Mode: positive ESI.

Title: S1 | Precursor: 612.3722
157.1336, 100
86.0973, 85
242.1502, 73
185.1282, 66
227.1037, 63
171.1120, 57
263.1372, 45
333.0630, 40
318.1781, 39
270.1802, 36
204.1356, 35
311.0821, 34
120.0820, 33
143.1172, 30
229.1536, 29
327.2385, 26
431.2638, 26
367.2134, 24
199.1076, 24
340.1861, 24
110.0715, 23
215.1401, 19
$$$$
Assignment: Low-mass fragments fit 157.1336 C8H17N2O+. No confident formula. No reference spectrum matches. tR 4.0 min.

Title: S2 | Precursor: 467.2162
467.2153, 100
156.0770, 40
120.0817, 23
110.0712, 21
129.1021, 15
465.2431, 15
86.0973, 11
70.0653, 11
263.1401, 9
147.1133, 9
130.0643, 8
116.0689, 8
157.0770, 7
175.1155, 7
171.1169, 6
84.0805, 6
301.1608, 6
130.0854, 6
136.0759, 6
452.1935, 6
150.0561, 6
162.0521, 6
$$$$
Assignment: Ion formula probably C24H32N2NaO6+. This ion alone may not settle the call. tR 3.9 min.

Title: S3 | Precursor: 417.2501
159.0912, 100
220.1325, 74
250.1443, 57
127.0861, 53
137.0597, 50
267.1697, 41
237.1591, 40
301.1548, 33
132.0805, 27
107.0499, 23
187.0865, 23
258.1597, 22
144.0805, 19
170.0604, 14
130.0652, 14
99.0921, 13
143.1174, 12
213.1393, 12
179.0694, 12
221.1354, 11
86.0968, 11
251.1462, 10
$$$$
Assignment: C22H33N4O4+; most likely C22H32N4O4 as [M+H]+. No structure assigned. A better scan would help confirm this. tR 3.8 min.
Chance of each structure for C22H32N4O4 [M+H]+: CC(C)CC(NC(=O)C(Cc1c[nH]c2ccccc12)NC(=O)C(N)C(C)C)C(=O)O 0.07; CCC(C)C(NC(=O)C(Cc1c[nH]c2ccccc12)NC(=O)C(N)C(C)C)C(=O)O 0.04; something else 0.89

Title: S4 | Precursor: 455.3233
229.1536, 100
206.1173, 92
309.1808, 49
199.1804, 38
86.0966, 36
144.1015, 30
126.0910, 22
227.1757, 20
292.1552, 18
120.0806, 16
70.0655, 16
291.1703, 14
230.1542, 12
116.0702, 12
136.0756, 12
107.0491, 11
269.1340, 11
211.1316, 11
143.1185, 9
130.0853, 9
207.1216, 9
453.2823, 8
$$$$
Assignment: C23H43N4O5+; most likely C23H42N4O5 as [M+H]+. No structure assigned. Class: Polypeptides. tR 3.8 min.

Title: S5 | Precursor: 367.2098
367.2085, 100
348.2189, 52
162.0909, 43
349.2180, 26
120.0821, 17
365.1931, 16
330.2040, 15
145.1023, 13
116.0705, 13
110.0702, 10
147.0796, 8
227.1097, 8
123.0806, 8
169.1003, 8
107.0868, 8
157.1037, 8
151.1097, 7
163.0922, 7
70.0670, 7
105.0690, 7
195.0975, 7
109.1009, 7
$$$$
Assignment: Low-mass fragments fit 169.1003 C13H13+, 123.0806 C8H11O+, 116.0705 C5H10NO2+, 109.1009 C8H13+, 105.0690 C8H9+. No confident formula. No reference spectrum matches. tR 4.0 min.

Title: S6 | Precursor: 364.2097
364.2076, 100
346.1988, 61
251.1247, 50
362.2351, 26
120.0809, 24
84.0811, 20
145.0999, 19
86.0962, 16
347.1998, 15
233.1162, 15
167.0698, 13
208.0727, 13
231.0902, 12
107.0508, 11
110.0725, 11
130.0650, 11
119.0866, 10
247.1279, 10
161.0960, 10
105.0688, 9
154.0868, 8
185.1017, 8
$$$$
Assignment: Mass differences fit H2O to 346.1988. Ion formula probably C18H31NNaO5+. tR 3.8 min.

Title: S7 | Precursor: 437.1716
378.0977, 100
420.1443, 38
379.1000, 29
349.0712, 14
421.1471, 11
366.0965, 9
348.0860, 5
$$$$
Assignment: Mass differences fit NH3 to 420.1443, C3H9N to 378.0977. Candidate ion formulas, none certain: C24H25N2O6+, score 0.69; C16H29N4O8S+, score 0.11; C22H27ClN4NaO2+, score 0.09. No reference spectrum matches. tR 3.9 min.

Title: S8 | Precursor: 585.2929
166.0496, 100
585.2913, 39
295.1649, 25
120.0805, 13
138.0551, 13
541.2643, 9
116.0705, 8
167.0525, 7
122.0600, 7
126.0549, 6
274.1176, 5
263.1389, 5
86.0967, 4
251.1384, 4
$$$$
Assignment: Low-mass fragments fit 138.0551 C7H8NO2+, 126.0549 C6H8NO2+, 120.0805 C8H10N+, 116.0705 C5H10NO2+. No confident formula. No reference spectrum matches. tR 3.9 min.

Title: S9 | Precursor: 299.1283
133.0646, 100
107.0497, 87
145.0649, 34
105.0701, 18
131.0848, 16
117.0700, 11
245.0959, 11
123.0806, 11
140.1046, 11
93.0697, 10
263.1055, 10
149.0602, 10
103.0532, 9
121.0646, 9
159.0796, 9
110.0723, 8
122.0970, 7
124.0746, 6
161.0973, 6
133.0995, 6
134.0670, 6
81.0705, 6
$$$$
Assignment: Mass differences fit 3 H2O to 245.0959. [M+H]+ of C18H18O4; probably Enterolactone, O=C1OCC(Cc2cccc(O)c2)C1Cc1cccc(O)c1 or a near isomer. tR 4.0 min.
Chance of each structure for C18H18O4 [M+H]+: Enterolactone, O=C1OCC(Cc2cccc(O)c2)C1Cc1cccc(O)c1 0.10; something else 0.90

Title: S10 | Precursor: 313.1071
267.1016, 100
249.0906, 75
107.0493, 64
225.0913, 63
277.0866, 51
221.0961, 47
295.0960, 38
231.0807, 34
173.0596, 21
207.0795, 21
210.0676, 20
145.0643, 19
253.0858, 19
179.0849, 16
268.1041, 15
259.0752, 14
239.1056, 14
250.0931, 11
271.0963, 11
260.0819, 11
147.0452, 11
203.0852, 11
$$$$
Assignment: Mass differences fit H2O to 295.0960, 2 H2O to 277.0866, CH2O2 to 267.1016, CH2O2 + H2O to 249.0906. C18H17O5+; most likely C18H16O5 as [M+H]+. No structure assigned. tR 3.8 min.

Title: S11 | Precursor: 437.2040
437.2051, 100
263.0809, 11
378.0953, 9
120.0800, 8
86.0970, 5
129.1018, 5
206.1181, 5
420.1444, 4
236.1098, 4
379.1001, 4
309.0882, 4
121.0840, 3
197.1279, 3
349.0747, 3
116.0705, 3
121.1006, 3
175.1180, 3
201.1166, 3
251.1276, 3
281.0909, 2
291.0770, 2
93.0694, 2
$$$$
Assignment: C23H30N2NaO5+; most likely C23H30N2O5 as [M+Na]+. No structure assigned. This ion alone may not settle the call. tR 3.9 min.

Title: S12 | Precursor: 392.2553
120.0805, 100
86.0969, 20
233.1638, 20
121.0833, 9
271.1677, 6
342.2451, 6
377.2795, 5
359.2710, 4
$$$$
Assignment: Tentatively Phe-Leu-Ile, CCC(C)C(NC(=O)C(CC(C)C)NC(=O)C(N)Cc1ccccc1)C(=O)O or a related isomer (C21H33N3O4, [M+H]+). Class: Polypeptides. tR 3.9 min.

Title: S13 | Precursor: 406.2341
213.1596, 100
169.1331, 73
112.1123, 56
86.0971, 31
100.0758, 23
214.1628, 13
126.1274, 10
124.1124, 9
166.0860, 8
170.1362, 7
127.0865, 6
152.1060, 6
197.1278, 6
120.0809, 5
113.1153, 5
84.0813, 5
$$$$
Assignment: Ion formula probably C21H32N3O5+. tR 4.0 min.

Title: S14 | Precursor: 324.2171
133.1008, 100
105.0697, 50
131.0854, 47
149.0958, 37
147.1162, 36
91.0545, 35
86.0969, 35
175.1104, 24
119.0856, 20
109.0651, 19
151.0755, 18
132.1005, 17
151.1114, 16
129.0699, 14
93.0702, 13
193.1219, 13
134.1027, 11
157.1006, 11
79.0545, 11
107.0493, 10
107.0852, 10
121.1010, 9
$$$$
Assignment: Tentatively JA-L-Ile, CCC=CCC1C(=O)CCC1CC(=O)NC(C(=O)O)C(C)CC or a related isomer (C18H29NO4, [M+H]+). tR 3.8 min.
Chance of each structure for C18H29NO4 [M+H]+: JA-L-Ile, CCC=CCC1C(=O)CCC1CC(=O)NC(C(=O)O)C(C)CC 0.53; CCC=CCC1C(=O)CCC1CC(=O)NC(CC(C)C)C(=O)O 0.18; something else 0.29

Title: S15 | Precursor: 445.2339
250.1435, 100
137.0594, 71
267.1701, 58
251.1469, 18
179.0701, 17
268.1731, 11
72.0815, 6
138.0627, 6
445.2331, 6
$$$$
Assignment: [M+H]+ of C24H32N2O6; best candidate, uncertain: JBIR-94, COc1cc(CCC(=O)NCCCCNC(=O)CCc2ccc(O)c(OC)c2)ccc1O. Class: Phenols. tR 3.9 min.
Chance of each structure for C24H32N2O6 [M+H]+: JBIR-94, COc1cc(CCC(=O)NCCCCNC(=O)CCc2ccc(O)c(OC)c2)ccc1O 0.69; something else 0.31

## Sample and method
Sample origin: Mus musculus
Mass spectrometer: maXis
Preparation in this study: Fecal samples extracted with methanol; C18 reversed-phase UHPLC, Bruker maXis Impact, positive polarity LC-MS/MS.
Run details: method: C18 RP-UHPLC, positive mode, maXis Impact; extract: methanol; material: feces
Dataset: SEED Mouse Fecal
